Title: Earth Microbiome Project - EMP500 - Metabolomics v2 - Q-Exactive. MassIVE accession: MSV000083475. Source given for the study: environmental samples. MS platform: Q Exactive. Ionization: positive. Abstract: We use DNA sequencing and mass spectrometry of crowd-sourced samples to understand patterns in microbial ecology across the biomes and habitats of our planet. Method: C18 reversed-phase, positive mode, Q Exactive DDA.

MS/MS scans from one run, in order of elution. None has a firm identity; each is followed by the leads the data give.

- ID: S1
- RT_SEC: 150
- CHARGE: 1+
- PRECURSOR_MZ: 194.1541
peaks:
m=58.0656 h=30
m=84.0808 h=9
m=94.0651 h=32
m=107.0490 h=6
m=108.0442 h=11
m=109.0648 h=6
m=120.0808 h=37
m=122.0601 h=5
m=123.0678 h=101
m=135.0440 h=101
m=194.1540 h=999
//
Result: C12H20NO+; most likely C12H19NO as [M+H]+. No structure assigned.
Peak formulas, by exact mass: 58.0656 C3H8N+ (loss of C9H12O); 84.0808 C5H10N+ (loss of C7H10O); 94.0651 C6H8N+ (loss of C6H12O); 107.0490 C7H7O+ (loss of C5H13N); 108.0442 C6H6NO+ (loss of C6H14); 109.0648 C7H9O+ (loss of C5H11N); 120.0808 C8H10N+ (loss of C4H10O); 122.0601 C7H8NO+ (loss of C5H12); 123.0678 C7H9NO+•; 194.1540 C12H20NO+ precursor

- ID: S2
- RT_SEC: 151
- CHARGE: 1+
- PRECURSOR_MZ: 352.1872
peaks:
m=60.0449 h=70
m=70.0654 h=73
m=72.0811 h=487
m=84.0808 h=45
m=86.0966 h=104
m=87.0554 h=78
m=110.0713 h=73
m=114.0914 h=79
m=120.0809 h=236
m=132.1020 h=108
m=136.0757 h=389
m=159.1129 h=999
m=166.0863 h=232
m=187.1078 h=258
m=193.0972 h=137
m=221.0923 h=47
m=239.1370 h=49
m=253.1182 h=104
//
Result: [M+H]+ of C17H25N3O5; a weak lead is Val-Ser-Phe, CC(C)C(N)C(=O)NC(CO)C(=O)NC(Cc1ccccc1)C(=O)O or something close to it. Likely class: Polypeptides.
Structure candidates for C17H25N3O5 [M+H]+, most likely first: 0.70 Val-Ser-Phe, CC(C)C(N)C(=O)NC(CO)C(=O)NC(Cc1ccccc1)C(=O)O; 0.04 Ser-Val-Phe, CC(C)C(NC(=O)C(N)CO)C(=O)NC(Cc1ccccc1)C(=O)O; 0.26 something else
Peak formulas, by exact mass: 60.0449 C2H6NO+; 70.0654 C4H8N+; 72.0811 C4H10N+; 84.0808 C5H10N+; 86.0966 C5H12N+; 87.0554 C3H7N2O+; 110.0713 C5H8N3+; 114.0914 C6H12NO+; 120.0809 C8H10N+; 132.1020 C6H14NO2+; 136.0757 C8H10NO+; 159.1129 C7H15N2O2+ (loss of C10H11NO3); 166.0863 C9H12NO2+ (loss of C8H14N2O3); 187.1078 C8H15N2O3+ (loss of C9H11NO2); 193.0972 C10H13N2O2+ (loss of C7H13NO3); 221.0923 C11H13N2O3+ (loss of C6H13NO2); 253.1182 C12H17N2O4+ (loss of C5H9NO)

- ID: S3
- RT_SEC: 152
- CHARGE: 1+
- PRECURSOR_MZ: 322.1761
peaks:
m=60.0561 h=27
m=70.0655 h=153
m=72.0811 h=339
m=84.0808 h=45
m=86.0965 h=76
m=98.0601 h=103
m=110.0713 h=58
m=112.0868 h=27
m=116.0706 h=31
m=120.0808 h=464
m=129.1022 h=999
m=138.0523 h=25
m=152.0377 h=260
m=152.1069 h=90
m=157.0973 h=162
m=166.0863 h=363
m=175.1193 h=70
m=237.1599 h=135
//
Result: [M+H]+ of C16H23N3O4; a weak lead is Val-Gly-Phe, CC(C)C(N)C(=O)NCC(=O)NC(Cc1ccccc1)C(=O)O or something close to it. Likely class: Polypeptides.
Structure candidates for C16H23N3O4 [M+H]+, most likely first: 0.65 Val-Gly-Phe, CC(C)C(N)C(=O)NCC(=O)NC(Cc1ccccc1)C(=O)O; 0.35 something else
Peak formulas, by exact mass: 70.0655 C4H8N+; 72.0811 C4H10N+; 84.0808 C5H10N+; 86.0965 C5H12N+; 98.0601 C5H8NO+; 110.0713 C5H8N3+; 120.0808 C8H10N+; 129.1022 C6H13N2O+ (loss of C10H11NO3); 152.1069 C9H14NO+ (loss of C7H10N2O3); 157.0973 C7H13N2O2+ (loss of C9H11NO2); 166.0863 C9H12NO2+ (loss of C7H12N2O2); 237.1599 C13H21N2O2+ (loss of C3H3NO2)

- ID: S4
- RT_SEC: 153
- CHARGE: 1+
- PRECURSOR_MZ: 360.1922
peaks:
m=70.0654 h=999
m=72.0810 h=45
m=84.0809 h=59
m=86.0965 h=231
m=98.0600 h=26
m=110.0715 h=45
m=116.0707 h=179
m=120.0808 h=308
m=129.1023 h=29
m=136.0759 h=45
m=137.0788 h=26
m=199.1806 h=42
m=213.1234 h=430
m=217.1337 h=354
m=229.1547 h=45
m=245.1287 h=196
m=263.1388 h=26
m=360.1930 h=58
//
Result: [M+H]+ of C19H25N3O4; a weak lead is Phe-Pro-Pro, NC(Cc1ccccc1)C(=O)N1CCCC1C(=O)N1CCCC1C(=O)O or something close to it.
Structure candidates for C19H25N3O4 [M+H]+, most likely first: 0.70 Phe-Pro-Pro, NC(Cc1ccccc1)C(=O)N1CCCC1C(=O)N1CCCC1C(=O)O; 0.30 something else
Peak formulas, by exact mass: 70.0654 C4H8N+; 72.0810 C4H10N+; 84.0809 C5H10N+; 86.0965 C5H12N+; 110.0715 C5H8N3+; 116.0707 C5H10NO2+; 120.0808 C8H10N+; 136.0759 C8H10NO+; 213.1234 C10H17N2O3+ (loss of C9H9NO); 217.1337 C13H17N2O+ (loss of C6H9NO3); 229.1547 C11H21N2O3+ (loss of C8H5NO); 245.1287 C14H17N2O2+ (loss of C5H9NO2); 360.1930 C19H26N3O4+ precursor

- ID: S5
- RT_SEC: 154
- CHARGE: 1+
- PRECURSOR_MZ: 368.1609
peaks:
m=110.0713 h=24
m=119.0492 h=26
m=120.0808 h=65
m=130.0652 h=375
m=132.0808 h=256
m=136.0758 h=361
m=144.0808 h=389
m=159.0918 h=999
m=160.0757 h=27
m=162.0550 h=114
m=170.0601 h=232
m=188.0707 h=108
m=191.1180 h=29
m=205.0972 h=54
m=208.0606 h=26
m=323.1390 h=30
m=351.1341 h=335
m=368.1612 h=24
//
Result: [M+H]+ of C20H21N3O4; probably Tryptophyltyrosine, NC(Cc1c[nH]c2ccccc12)C(=O)NC(Cc1ccc(O)cc1)C(=O)O or a near isomer. Likely class: Carboxylic acids and derivatives.
Structure candidates for C20H21N3O4 [M+H]+, most likely first: 0.72 Tryptophyltyrosine, NC(Cc1c[nH]c2ccccc12)C(=O)NC(Cc1ccc(O)cc1)C(=O)O; 0.04 YW dipeptide, NC(Cc1ccc(O)cc1)C(=O)NC(Cc1c[nH]c2ccccc12)C(=O)O; 0.24 something else
Peak formulas, by exact mass: 120.0808 C8H10N+; 130.0652 C9H8N+; 132.0808 C9H10N+; 136.0758 C8H10NO+; 144.0808 C10H10N+; 159.0918 C10H11N2+; 162.0550 C9H8NO2+; 170.0601 C11H8NO+ (loss of C9H14N2O3); 188.0707 C11H10NO2+ (loss of C9H12N2O2); 205.0972 C11H13N2O2+ (loss of C9H9NO2); 351.1341 C20H19N2O4+ (loss of NH3); 368.1612 C20H22N3O4+ precursor

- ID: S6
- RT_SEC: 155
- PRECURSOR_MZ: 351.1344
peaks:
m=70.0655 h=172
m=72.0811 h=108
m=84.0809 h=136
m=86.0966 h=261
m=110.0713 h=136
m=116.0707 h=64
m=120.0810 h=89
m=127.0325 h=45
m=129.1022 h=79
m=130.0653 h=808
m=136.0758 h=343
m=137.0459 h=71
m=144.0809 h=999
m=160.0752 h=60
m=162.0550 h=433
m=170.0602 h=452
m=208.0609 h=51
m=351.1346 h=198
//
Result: Candidate ion formulas, none certain: C20H19N2O4+ (score 0.80, explains 85%). Top candidate: [M+H]+ of C20H18N2O4. If C20H19N2O4+: fragment formulas: 208.0609 C10H10NO4+, 170.0602 C11H8NO+, 162.0550 C9H8NO2+, 160.0752 C10H10NO+, 144.0809 C10H10N+, 136.0758 C8H10NO+, 130.0653 C9H8N+, 120.0810 C8H10N+, 116.0707 C5H10NO2+, 84.0809 C5H10N+, 72.0811 C4H10N+, 70.0655 C4H8N+.

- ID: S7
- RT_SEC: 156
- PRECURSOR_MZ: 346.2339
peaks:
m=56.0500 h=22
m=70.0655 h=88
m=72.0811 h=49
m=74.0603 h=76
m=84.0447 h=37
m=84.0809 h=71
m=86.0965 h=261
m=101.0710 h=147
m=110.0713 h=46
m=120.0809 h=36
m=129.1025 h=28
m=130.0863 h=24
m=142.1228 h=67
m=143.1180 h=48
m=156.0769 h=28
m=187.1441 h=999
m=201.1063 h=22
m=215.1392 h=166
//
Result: [M+H]+ of C16H31N3O5; a weak lead is Thr-Leu-Ile, CCC(C)C(NC(=O)C(CC(C)C)NC(=O)C(N)C(C)O)C(=O)O or something close to it.
Structure candidates for C16H31N3O5 [M+H]+, most likely first: 0.13 Thr-Ile-Ile, CCC(C)C(NC(=O)C(NC(=O)C(N)C(C)O)C(C)CC)C(=O)O; 0.07 Thr-Ile-Leu, CCC(C)C(NC(=O)C(N)C(C)O)C(=O)NC(CC(C)C)C(=O)O; 0.05 Thr-Leu-Ile, CCC(C)C(NC(=O)C(CC(C)C)NC(=O)C(N)C(C)O)C(=O)O; 0.75 something else
Peak formulas, by exact mass: 70.0655 C4H8N+; 72.0811 C4H10N+; 74.0603 C3H8NO+; 84.0809 C5H10N+; 86.0965 C5H12N+; 101.0710 C4H9N2O+; 110.0713 C5H8N3+; 142.1228 C8H16NO+; 143.1180 C7H15N2O+; 187.1441 C9H19N2O2+ (loss of C7H13NO3); 215.1392 C10H19N2O3+ (loss of C6H13NO2)

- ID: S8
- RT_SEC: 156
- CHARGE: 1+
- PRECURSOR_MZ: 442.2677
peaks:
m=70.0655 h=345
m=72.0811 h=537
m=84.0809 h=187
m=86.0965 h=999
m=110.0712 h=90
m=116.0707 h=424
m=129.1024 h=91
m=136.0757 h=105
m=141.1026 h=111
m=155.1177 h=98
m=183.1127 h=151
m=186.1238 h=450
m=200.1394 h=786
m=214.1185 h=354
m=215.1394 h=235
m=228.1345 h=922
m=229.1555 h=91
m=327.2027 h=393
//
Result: C20H36N5O6+; most likely C20H35N5O6 as [M+H]+. No structure assigned. Likely class: Carboxylic acids and derivatives.
Structure candidates for C20H35N5O6 [M+H]+, most likely first: 0.10 CCC(C)C(NC(=O)C(N)CC(N)=O)C(=O)NC(C(=O)N1CCCC1C(=O)O)C(C)C (in silico); 0.03 CC(C)CC(NC(=O)C(N)CC(N)=O)C(=O)NC(C(=O)N1CCCC1C(=O)O)C(C)C (in silico); 0.87 something else
Peak formulas, by exact mass: 70.0655 C4H8N+; 72.0811 C4H10N+; 84.0809 C5H10N+; 86.0965 C5H12N+; 110.0712 C5H8N3+; 116.0707 C5H10NO2+; 129.1024 C6H13N2O+; 136.0757 C8H10NO+; 141.1026 C7H13N2O+; 155.1177 C8H15N2O+; 183.1127 C9H15N2O2+; 186.1238 C8H16N3O2+; 200.1394 C9H18N3O2+; 214.1185 C9H16N3O3+; 215.1394 C10H19N2O3+; 228.1345 C10H18N3O3+; 229.1555 C11H21N2O3+; 327.2027 C15H27N4O4+ (loss of C5H9NO2)

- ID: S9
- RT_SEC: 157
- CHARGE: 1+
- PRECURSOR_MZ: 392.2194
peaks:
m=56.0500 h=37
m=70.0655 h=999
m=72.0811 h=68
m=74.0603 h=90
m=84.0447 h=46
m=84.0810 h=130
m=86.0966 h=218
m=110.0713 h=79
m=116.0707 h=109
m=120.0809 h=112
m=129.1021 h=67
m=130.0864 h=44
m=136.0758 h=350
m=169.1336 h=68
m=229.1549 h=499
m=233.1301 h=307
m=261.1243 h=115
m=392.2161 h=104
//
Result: [M+H]+ of C20H29N3O5; a weak lead is Tyr-Pro-Ile, CCC(C)C(NC(=O)C1CCCN1C(=O)C(N)Cc1ccc(O)cc1)C(=O)O or something close to it.
Structure candidates for C20H29N3O5 [M+H]+, most likely first: 0.18 Tyr-Pro-Ile, CCC(C)C(NC(=O)C1CCCN1C(=O)C(N)Cc1ccc(O)cc1)C(=O)O; 0.18 Tyr-Pro-Leu, CC(C)CC(NC(=O)C1CCCN1C(=O)C(N)Cc1ccc(O)cc1)C(=O)O; 0.64 something else
Peak formulas, by exact mass: 70.0655 C4H8N+; 72.0811 C4H10N+; 74.0603 C3H8NO+; 84.0447 C4H6NO+; 84.0810 C5H10N+; 86.0966 C5H12N+; 110.0713 C5H8N3+; 116.0707 C5H10NO2+; 120.0809 C8H10N+; 129.1021 C6H13N2O+; 130.0864 C6H12NO2+; 136.0758 C8H10NO+; 169.1336 C9H17N2O+; 229.1549 C11H21N2O3+ (loss of C9H9NO2); 261.1243 C14H17N2O3+ (loss of C6H13NO2); 392.2161 C20H30N3O5+ precursor

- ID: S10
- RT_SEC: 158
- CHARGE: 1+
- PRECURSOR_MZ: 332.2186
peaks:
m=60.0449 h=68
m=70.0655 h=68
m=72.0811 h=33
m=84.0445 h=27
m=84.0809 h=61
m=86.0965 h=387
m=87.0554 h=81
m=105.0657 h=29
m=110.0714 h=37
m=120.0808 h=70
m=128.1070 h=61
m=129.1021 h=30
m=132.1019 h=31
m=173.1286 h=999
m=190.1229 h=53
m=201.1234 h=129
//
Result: [M+H]+ of C15H29N3O5; a weak lead is Ser-Ile-Leu, CCC(C)C(NC(=O)C(N)CO)C(=O)NC(CC(C)C)C(=O)O or something close to it. Likely class: Carboxylic acids and derivatives.
Structure candidates for C15H29N3O5 [M+H]+, most likely first: 0.16 Ser-Ile-Ile, CCC(C)C(NC(=O)C(NC(=O)C(N)CO)C(C)CC)C(=O)O; 0.10 Ser-Ile-Leu, CCC(C)C(NC(=O)C(N)CO)C(=O)NC(CC(C)C)C(=O)O; 0.04 Ser-Leu-Leu, CC(C)CC(NC(=O)C(CC(C)C)NC(=O)C(N)CO)C(=O)O; 0.04 Ser-Leu-Ile, CCC(C)C(NC(=O)C(CC(C)C)NC(=O)C(N)CO)C(=O)O; 0.66 something else
Peak formulas, by exact mass: 60.0449 C2H6NO+; 70.0655 C4H8N+; 84.0809 C5H10N+; 86.0965 C5H12N+; 87.0554 C3H7N2O+; 120.0808 C8H10N+; 128.1070 C7H14NO+; 173.1286 C8H17N2O2+ (loss of C7H13NO3); 190.1229 C12H16NO+ (loss of C3H14N2O4); 201.1234 C9H17N2O3+ (loss of C6H13NO2)

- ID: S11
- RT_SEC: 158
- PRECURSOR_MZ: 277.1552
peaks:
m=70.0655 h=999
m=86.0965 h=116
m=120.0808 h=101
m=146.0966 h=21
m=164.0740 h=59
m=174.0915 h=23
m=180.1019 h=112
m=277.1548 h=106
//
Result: [M+H]+ of C15H20N2O3; probably COC(=O)C(Cc1ccccc1)NC(=O)C1CCCN1 or a near isomer. Likely class: Carboxylic acids and derivatives.
Structure candidates for C15H20N2O3 [M+H]+, most likely first: 0.75 COC(=O)C(Cc1ccccc1)NC(=O)C1CCCN1; 0.25 something else
Peak formulas, by exact mass: 70.0655 C4H8N+; 86.0965 C5H12N+ (loss of C10H9NO3); 120.0808 C8H10N+ (loss of C7H11NO3); 180.1019 C10H14NO2+ (loss of C5H7NO); 277.1548 C15H21N2O3+ precursor

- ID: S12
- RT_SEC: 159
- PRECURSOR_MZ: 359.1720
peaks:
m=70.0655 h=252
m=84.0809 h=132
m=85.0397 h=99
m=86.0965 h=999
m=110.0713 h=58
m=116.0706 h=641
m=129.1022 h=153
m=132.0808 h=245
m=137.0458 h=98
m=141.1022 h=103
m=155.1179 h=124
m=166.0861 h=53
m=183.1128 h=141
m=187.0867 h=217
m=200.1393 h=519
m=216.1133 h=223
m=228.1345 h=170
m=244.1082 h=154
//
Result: [M+H]+ of C18H22N4O4; a weak lead is NCC(=O)NC(Cc1c[nH]c2ccccc12)C(=O)N1CCCC1C(=O)O or something close to it. Likely class: Carboxylic acids and derivatives.
Structure candidates for C18H22N4O4 [M+H]+, most likely first: 0.58 NCC(=O)NC(Cc1c[nH]c2ccccc12)C(=O)N1CCCC1C(=O)O; 0.42 something else
Peak formulas, by exact mass: 70.0655 C4H8N+; 84.0809 C5H10N+; 85.0397 C3H5N2O+; 86.0965 C5H12N+; 110.0713 C5H8N3+; 116.0706 C5H10NO2+; 129.1022 C6H13N2O+; 132.0808 C9H10N+; 137.0458 C5H5N4O+; 141.1022 C7H13N2O+; 155.1179 C8H15N2O+; 166.0861 C9H12NO2+ (loss of C9H11N3O2); 183.1128 C9H15N2O2+ (loss of C9H8N2O2); 187.0867 C11H11N2O+ (loss of C7H12N2O3); 200.1393 C9H18N3O2+ (loss of C9H5NO2); 216.1133 C12H14N3O+ (loss of C6H9NO3); 228.1345 C10H18N3O3+ (loss of C8H5NO); 244.1082 C13H14N3O2+ (loss of C5H9NO2)

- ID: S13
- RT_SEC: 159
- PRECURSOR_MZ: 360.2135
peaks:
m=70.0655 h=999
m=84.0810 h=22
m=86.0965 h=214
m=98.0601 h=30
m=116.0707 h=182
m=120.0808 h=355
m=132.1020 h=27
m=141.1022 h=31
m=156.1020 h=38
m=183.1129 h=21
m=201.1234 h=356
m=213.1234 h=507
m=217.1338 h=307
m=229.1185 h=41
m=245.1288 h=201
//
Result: C16H30N3O6+; most likely C16H29N3O6 as [M+H]+. No structure assigned.
Peak formulas, by exact mass: 70.0655 C4H8N+; 86.0965 C5H12N+; 116.0707 C5H10NO2+; 120.0808 C8H10N+; 201.1234 C9H17N2O3+ (loss of C7H13NO3); 213.1234 C10H17N2O3+ (loss of C6H13NO3); 217.1338 C13H17N2O+ (loss of C3H13NO5); 229.1185 C10H17N2O4+ (loss of C6H13NO2); 245.1288 C14H17N2O2+ (loss of C2H13NO4)

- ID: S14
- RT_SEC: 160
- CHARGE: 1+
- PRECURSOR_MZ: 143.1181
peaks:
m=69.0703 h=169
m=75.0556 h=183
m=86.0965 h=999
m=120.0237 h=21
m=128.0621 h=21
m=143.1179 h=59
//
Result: C7H15N2O+; most likely C7H14N2O as [M+H]+. No structure assigned. Likely class: Carboxylic acids and derivatives.
Peak formulas, by exact mass: 69.0703 C5H9+ (loss of C2H6N2O); 75.0556 C2H7N2O+ (loss of C5H8); 86.0965 C5H12N+ (loss of C2H3NO); 143.1179 C7H15N2O+ precursor

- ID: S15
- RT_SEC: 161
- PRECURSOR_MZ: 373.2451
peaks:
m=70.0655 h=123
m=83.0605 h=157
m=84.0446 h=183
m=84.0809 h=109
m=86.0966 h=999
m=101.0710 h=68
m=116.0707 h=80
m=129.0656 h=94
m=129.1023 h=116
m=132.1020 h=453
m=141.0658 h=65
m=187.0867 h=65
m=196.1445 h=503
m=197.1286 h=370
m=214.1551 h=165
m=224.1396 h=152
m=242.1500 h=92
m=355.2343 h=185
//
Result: [M+H]+ of C17H32N4O5; a weak lead is Gln-Leu-Ile, CCC(C)C(NC(=O)C(CC(C)C)NC(=O)C(N)CCC(N)=O)C(=O)O or something close to it.
Structure candidates for C17H32N4O5 [M+H]+, most likely first: 0.08 Gln-Ile-Leu, CCC(C)C(NC(=O)C(N)CCC(N)=O)C(=O)NC(CC(C)C)C(=O)O; 0.05 Gln-Leu-Ile, CCC(C)C(NC(=O)C(CC(C)C)NC(=O)C(N)CCC(N)=O)C(=O)O; 0.05 Gln-Leu-Leu, CC(C)CC(NC(=O)C(CC(C)C)NC(=O)C(N)CCC(N)=O)C(=O)O; 0.82 something else
Peak formulas, by exact mass: 70.0655 C4H8N+; 83.0605 C4H7N2+; 84.0446 C4H6NO+; 84.0809 C5H10N+; 86.0966 C5H12N+; 101.0710 C4H9N2O+; 116.0707 C5H10NO2+; 129.0656 C5H9N2O2+; 129.1023 C6H13N2O+; 132.1020 C6H14NO2+; 141.0658 C6H9N2O2+; 187.0867 C11H11N2O+ (loss of C6H22N2O4); 196.1445 C10H18N3O+ (loss of C7H15NO4); 197.1286 C10H17N2O2+ (loss of C7H16N2O3); 214.1551 C10H20N3O2+ (loss of C7H13NO3); 224.1396 C11H18N3O2+ (loss of C6H15NO3); 242.1500 C11H20N3O3+ (loss of C6H13NO2); 355.2343 C17H31N4O4+ (loss of H2O)

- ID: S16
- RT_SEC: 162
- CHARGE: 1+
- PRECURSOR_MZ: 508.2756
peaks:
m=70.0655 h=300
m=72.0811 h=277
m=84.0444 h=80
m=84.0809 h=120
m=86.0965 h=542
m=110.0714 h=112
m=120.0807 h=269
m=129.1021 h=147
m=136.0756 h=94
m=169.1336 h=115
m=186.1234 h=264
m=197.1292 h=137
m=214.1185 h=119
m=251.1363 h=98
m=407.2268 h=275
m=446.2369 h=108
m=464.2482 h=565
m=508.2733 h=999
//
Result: Ion formula probably C22H39N5NaO7+. Another ion of the same compound would help confirm this.
Peak formulas, by exact mass: 70.0655 C4H8N+; 72.0811 C4H10N+; 84.0444 C4H6NO+; 84.0809 C5H10N+; 86.0965 C5H12N+; 110.0714 C5H8N3+; 120.0807 C8H10N+; 129.1021 C6H13N2O+; 136.0756 C8H10NO+; 169.1336 C9H17N2O+; 186.1234 C8H16N3O2+; 214.1185 C9H16N3O3+; 251.1363 C11H20N2NaO3+; 407.2268 C18H32N4NaO5+ (loss of C4H7NO2); 446.2369 C20H33N5NaO5+ (loss of C2H6O2); 464.2482 C20H35N5NaO6+ (loss of C2H4O); 508.2733 C22H39N5NaO7+ precursor

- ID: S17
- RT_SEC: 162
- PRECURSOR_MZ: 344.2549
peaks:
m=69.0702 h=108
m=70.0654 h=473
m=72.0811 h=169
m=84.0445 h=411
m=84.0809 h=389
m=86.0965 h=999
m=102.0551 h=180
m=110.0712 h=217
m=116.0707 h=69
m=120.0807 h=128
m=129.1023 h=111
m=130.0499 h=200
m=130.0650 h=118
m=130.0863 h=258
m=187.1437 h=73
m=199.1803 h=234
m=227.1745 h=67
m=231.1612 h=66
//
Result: C17H34N3O4+; most likely C17H33N3O4 as [M+H]+. No structure assigned.
Structure candidates for C17H33N3O4 [M+H]+, most likely first: 0.05 Ile-Leu-Val, CCC(C)C(N)C(=O)NC(CC(C)C)C(=O)NC(C(=O)O)C(C)C; 0.05 Ile-Ile-Val, CCC(C)C(N)C(=O)NC(C(=O)NC(C(=O)O)C(C)C)C(C)CC; 0.04 Leu-Val-Ile, CCC(C)C(NC(=O)C(NC(=O)C(N)CC(C)C)C(C)C)C(=O)O; 0.86 something else
Peak formulas, by exact mass: 69.0702 C5H9+; 70.0654 C4H8N+; 72.0811 C4H10N+; 84.0445 C4H6NO+; 84.0809 C5H10N+; 86.0965 C5H12N+; 102.0551 C4H8NO2+; 110.0712 C5H8N3+; 116.0707 C5H10NO2+; 120.0807 C8H10N+; 129.1023 C6H13N2O+; 130.0499 C5H8NO3+; 130.0650 C9H8N+; 130.0863 C6H12NO2+; 187.1437 C9H19N2O2+ (loss of C8H15NO2); 199.1803 C11H23N2O+ (loss of C6H11NO3); 227.1745 C12H23N2O2+ (loss of C5H11NO2)

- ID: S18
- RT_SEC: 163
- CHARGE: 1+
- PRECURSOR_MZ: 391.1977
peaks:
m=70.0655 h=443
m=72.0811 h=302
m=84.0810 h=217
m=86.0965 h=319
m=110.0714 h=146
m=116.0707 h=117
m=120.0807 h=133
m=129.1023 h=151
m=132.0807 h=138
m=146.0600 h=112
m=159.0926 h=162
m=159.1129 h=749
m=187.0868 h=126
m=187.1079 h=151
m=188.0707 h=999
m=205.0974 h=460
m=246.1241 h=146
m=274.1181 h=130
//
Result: [M+H]+ of C19H26N4O5; a weak lead is CC(C)C(NC(=O)C(N)CO)C(=O)NC(Cc1c[nH]c2ccccc12)C(=O)O or something close to it.
Structure candidates for C19H26N4O5 [M+H]+, most likely first: 0.21 CC(C)C(N)C(=O)NC(CO)C(=O)NC(Cc1c[nH]c2ccccc12)C(=O)O; 0.03 CC(C)C(NC(=O)C(N)CO)C(=O)NC(Cc1c[nH]c2ccccc12)C(=O)O; 0.76 something else
Peak formulas, by exact mass: 70.0655 C4H8N+; 72.0811 C4H10N+; 84.0810 C5H10N+; 86.0965 C5H12N+; 110.0714 C5H8N3+; 116.0707 C5H10NO2+; 120.0807 C8H10N+; 129.1023 C6H13N2O+; 132.0807 C9H10N+; 146.0600 C9H8NO+; 159.0926 C10H11N2+; 159.1129 C7H15N2O2+; 187.0868 C11H11N2O+; 187.1079 C8H15N2O3+; 188.0707 C11H10NO2+; 205.0974 C11H13N2O2+ (loss of C8H14N2O3); 246.1241 C13H16N3O2+ (loss of C6H11NO3); 274.1181 C14H16N3O3+ (loss of C5H11NO2)

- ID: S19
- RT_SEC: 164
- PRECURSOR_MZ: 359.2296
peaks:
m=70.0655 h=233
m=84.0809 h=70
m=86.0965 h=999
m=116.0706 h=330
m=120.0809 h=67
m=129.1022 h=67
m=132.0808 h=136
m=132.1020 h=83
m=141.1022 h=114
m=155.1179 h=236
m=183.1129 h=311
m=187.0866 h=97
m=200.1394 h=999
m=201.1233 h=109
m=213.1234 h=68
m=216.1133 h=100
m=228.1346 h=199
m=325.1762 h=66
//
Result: [M+H]+ of C16H30N4O5; a weak lead is Asn-Leu-Ile, CCC(C)C(NC(=O)C(CC(C)C)NC(=O)C(N)CC(N)=O)C(=O)O or something close to it. Likely class: Polypeptides.
Peak formulas, by exact mass: 70.0655 C4H8N+; 84.0809 C5H10N+; 86.0965 C5H12N+; 116.0706 C5H10NO2+; 120.0809 C8H10N+; 129.1022 C6H13N2O+; 132.0808 C9H10N+; 132.1020 C6H14NO2+; 141.1022 C7H13N2O+; 155.1179 C8H15N2O+; 183.1129 C9H15N2O2+ (loss of C7H16N2O3); 187.0866 C11H11N2O+ (loss of C5H20N2O4); 200.1394 C9H18N3O2+ (loss of C7H13NO3); 201.1233 C9H17N2O3+ (loss of C7H14N2O2); 213.1234 C10H17N2O3+ (loss of C6H14N2O2); 228.1346 C10H18N3O3+ (loss of C6H13NO2)

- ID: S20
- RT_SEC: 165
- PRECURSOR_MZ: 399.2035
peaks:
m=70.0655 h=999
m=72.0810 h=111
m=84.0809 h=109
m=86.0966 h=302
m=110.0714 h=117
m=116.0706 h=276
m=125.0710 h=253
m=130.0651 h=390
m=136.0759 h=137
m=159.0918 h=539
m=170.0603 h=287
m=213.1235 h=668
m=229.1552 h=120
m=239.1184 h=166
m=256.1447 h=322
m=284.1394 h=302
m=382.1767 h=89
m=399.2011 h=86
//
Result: [M+H]+ of C21H26N4O4; probably NC(Cc1c[nH]c2ccccc12)C(=O)N1CCCC1C(=O)N1CCCC1C(=O)O or a near isomer. Likely class: Polypeptides.
Structure candidates for C21H26N4O4 [M+H]+, most likely first: 0.74 NC(Cc1c[nH]c2ccccc12)C(=O)N1CCCC1C(=O)N1CCCC1C(=O)O; 0.26 something else
Peak formulas, by exact mass: 70.0655 C4H8N+; 72.0810 C4H10N+; 84.0809 C5H10N+; 86.0966 C5H12N+; 110.0714 C5H8N3+; 116.0706 C5H10NO2+; 125.0710 C6H9N2O+; 130.0651 C9H8N+; 136.0759 C8H10NO+; 159.0918 C10H11N2+; 170.0603 C11H8NO+; 213.1235 C10H17N2O3+ (loss of C11H10N2O); 229.1552 C11H21N2O3+ (loss of C10H6N2O); 239.1184 C15H15N2O+ (loss of C6H12N2O3); 256.1447 C15H18N3O+ (loss of C6H9NO3); 284.1394 C16H18N3O2+ (loss of C5H9NO2); 382.1767 C21H24N3O4+ (loss of NH3); 399.2011 C21H27N4O4+ precursor

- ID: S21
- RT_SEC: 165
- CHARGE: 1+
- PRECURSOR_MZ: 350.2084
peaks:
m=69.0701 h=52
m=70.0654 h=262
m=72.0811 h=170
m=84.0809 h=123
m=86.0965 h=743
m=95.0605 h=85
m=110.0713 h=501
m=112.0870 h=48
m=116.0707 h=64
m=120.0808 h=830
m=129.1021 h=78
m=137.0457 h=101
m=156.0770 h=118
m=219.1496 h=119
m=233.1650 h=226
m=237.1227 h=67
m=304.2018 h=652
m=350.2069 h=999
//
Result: Ion formula probably C18H28N3O4+. This scan alone may not settle the call.
Structure candidates for C18H27N3O4 [M+H]+, most likely first: 0.04 Phe-Ile-Ala, CCC(C)C(NC(=O)C(N)Cc1ccccc1)C(=O)NC(C)C(=O)O; 0.04 Leu-Phe-Ala, CC(C)CC(N)C(=O)NC(Cc1ccccc1)C(=O)NC(C)C(=O)O; 0.03 Ile-Phe-Ala, CCC(C)C(N)C(=O)NC(Cc1ccccc1)C(=O)NC(C)C(=O)O; 0.89 something else
Peak formulas, by exact mass: 69.0701 C5H9+; 70.0654 C4H8N+; 72.0811 C4H10N+; 84.0809 C5H10N+; 86.0965 C5H12N+; 95.0605 C5H7N2+; 110.0713 C5H8N3+; 112.0870 C5H10N3+; 116.0707 C5H10NO2+; 120.0808 C8H10N+; 129.1021 C6H13N2O+; 156.0770 C6H10N3O2+ (loss of C12H18O2); 219.1496 C13H19N2O+ (loss of C5H9NO3); 233.1650 C14H21N2O+ (loss of C4H7NO3); 237.1227 C12H17N2O3+ (loss of C6H11NO); 304.2018 C17H26N3O2+ (loss of CH2O2); 350.2069 C18H28N3O4+ precursor

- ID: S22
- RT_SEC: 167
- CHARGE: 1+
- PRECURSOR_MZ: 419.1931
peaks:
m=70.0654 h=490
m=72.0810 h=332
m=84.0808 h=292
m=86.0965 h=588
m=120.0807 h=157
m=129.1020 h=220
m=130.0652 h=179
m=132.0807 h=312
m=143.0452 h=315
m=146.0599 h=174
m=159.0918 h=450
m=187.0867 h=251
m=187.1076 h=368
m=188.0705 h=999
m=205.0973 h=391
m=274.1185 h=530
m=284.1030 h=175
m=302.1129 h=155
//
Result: [M+H]+ of C20H26N4O6; a weak lead is CC(C)C(NC(=O)C(Cc1c[nH]c2ccccc12)NC(=O)C(N)CC(=O)O)C(=O)O or something close to it. Likely class: Polypeptides.
Structure candidates for C20H26N4O6 [M+H]+, most likely first: 0.56 CC(C)C(NC(=O)C(Cc1c[nH]c2ccccc12)NC(=O)C(N)CC(=O)O)C(=O)O; 0.44 something else
Peak formulas, by exact mass: 70.0654 C4H8N+; 72.0810 C4H10N+; 84.0808 C5H10N+; 86.0965 C5H12N+; 120.0807 C8H10N+; 129.1020 C6H13N2O+; 130.0652 C9H8N+; 132.0807 C9H10N+; 143.0452 C5H7N2O3+; 146.0599 C9H8NO+; 159.0918 C10H11N2+; 187.0867 C11H11N2O+; 187.1076 C8H15N2O3+; 188.0705 C11H10NO2+; 205.0973 C11H13N2O2+; 274.1185 C14H16N3O3+ (loss of C6H11NO3); 284.1030 C15H14N3O3+ (loss of C5H13NO3); 302.1129 C15H16N3O4+ (loss of C5H11NO2)

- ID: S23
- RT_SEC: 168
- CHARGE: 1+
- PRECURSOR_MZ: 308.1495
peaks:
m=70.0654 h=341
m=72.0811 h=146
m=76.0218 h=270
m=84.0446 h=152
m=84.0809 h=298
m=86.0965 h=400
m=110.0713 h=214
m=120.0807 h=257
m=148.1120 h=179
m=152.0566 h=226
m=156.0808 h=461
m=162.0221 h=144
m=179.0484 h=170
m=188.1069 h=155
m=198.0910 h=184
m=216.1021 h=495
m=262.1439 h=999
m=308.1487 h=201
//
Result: C16H22NO5+; most likely C16H21NO5 as [M+H]+. No structure assigned.
Peak formulas, by exact mass: 70.0654 C4H8N+; 72.0811 C4H10N+; 84.0446 C4H6NO+; 84.0809 C5H10N+; 86.0965 C5H12N+; 120.0807 C8H10N+ (loss of C8H12O5); 148.1120 C10H14N+ (loss of C6H8O5); 156.0808 C11H10N+ (loss of C5H12O5); 179.0484 C13H7O+ (loss of C3H15NO4); 188.1069 C12H14NO+ (loss of C4H8O4); 198.0910 C13H12NO+ (loss of C3H10O4); 216.1021 C13H14NO2+ (loss of C3H8O3); 262.1439 C15H20NO3+ (loss of CH2O2); 308.1487 C16H22NO5+ precursor

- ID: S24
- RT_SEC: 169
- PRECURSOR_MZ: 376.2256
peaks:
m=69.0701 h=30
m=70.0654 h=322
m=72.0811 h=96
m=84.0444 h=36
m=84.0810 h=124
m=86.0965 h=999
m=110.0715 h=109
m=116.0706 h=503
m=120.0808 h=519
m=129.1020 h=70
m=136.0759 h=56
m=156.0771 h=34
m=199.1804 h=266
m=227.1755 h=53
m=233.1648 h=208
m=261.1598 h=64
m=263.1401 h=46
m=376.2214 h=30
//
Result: Small ions: 136.0759 C8H10NO+, 129.1020 C6H13N2O+, 120.0808 C8H10N+, 116.0706 C5H10NO2+, 110.0715 C5H8N3+, 86.0965 C5H12N+, 84.0810 C5H10N+, 72.0811 C4H10N+, 70.0654 C4H8N+. Often a marker: 120.0808 (phenylalanine immonium), 70.0654 (proline immonium); isomers are possible.

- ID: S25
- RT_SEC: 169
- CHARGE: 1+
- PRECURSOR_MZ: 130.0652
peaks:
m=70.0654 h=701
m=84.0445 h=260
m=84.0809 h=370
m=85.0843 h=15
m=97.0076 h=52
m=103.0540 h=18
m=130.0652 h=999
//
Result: Composition C9H8N+; not identified further.
